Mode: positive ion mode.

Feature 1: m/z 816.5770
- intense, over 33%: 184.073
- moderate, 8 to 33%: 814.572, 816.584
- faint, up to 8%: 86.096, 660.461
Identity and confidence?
Tentative composition C44H83NO10P+. tR 23.0 min.

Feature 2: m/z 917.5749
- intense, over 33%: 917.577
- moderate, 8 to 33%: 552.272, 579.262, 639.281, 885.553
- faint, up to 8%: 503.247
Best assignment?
Tentative composition C56H77N4O7+. A better scan would help confirm this. tR 22.9 min.
Ranked candidates for C56H76N4O7 [M+H]+: C=Cc1c(C)c2cc3nc(c4c5nc(cc6[nH]c(cc1[nH]2)c(C)c6CC)C(C)=C5C(=O)OC4(OC)C(=O)OC)C(CCC(=O)OCC=C(C)CCCC(C)CCCC(C)CCCC(C)C)C3C 0.26; C=Cc1c2[nH]c(c1C)C=C1N=C(C(=C(O)C(=O)OC)C3=NC(=CC4=NC(=C2)C(C)=C4CC)C(C)=C3C(=O)OC)C(CCC(=O)OCC=C(C)CCCC(C)CCCC(C)CCCC(C)C)C1C 0.17; none of these 0.57

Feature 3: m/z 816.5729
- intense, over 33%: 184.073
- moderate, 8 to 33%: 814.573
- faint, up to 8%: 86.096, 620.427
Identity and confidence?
Ion C44H83NO10P+, likely [M+H]+ of C44H82NO10P; structure open. tR 22.8 min.

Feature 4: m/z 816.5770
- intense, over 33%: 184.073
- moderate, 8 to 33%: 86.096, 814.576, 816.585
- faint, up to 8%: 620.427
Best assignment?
Ion C44H83NO10P+, likely [M+H]+ of C44H82NO10P; structure open. tR 23.0 min.

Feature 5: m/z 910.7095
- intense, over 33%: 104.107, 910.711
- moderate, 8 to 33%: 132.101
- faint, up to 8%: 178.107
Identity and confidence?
Fragments: 178.107 C7H16NO4+, 132.101 C6H14NO2+, 104.107 C5H14NO+. Tentative composition C56H96NO8+. tR 23.0 min.

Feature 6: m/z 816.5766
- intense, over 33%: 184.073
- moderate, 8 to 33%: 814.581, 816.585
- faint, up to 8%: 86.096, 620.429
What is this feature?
Ion C44H83NO10P+, likely [M+H]+ of C44H82NO10P; structure open. Class: Glycerophospholipids. tR 22.9 min.

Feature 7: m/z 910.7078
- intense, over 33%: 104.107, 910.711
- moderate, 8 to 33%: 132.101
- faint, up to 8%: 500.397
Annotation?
Peaks explained: 132.101 C6H14NO2+, 104.107 C5H14NO+. Tentative composition C56H96NO8+. tR 23.0 min.

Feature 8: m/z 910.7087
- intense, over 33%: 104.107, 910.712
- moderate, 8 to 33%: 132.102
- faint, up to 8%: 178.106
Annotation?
Fragment formulas: 178.106 C7H16NO4+, 132.102 C6H14NO2+, 104.107 C5H14NO+. Tentative composition C56H96NO8+. tR 23.0 min.

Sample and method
Organism: Orbicella faveolata
Instrument: impact II
Preparation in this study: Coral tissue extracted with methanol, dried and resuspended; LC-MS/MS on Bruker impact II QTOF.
Material: coral tissue extract
Time: Fall
Health: healthy (SCTLD absent)
Setting: ECA
Project: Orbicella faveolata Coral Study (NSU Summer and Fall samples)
